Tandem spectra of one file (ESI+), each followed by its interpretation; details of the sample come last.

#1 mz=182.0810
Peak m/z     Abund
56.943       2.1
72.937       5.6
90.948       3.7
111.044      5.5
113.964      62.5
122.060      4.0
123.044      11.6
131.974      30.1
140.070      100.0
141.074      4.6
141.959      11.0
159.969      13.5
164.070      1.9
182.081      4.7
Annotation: Ion formula probably C9H12NO3+. Much of the strong signal is not assigned to this ion. tR 1.7 min.

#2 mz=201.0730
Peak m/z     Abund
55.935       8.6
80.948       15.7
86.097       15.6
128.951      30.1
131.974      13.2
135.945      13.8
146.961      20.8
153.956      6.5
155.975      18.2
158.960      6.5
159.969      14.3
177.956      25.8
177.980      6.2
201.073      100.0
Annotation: Likely inorganic or metal-containing ion. Confidence 0.80. tR 1.7 min.

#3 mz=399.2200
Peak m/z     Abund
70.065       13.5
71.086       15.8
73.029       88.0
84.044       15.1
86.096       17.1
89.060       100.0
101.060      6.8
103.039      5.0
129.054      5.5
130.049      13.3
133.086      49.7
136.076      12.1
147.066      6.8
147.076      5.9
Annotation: By mass alone: 147.076 C5H11N2O3+, 136.076 C8H10NO+, 130.049 C5H8NO3+, 103.039 C4H7O3+, 101.060 C5H9O2+, 89.060 C4H9O2+, 86.096 C5H12N+, 84.044 C4H6NO+, 73.029 C3H5O2+, 71.086 C5H11+, 70.065 C4H8N+. No formula scored well. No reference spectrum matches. tR 1.7 min.

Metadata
Source given for the study: environmental samples
Mass spectrometer: Q Exactive
Study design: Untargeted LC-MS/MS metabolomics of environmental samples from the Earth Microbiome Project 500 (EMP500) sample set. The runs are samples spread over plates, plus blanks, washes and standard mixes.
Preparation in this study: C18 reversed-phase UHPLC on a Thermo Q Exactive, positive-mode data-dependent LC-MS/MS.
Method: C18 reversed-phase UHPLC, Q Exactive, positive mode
Project: EMP 500 Metabolomics
Accession: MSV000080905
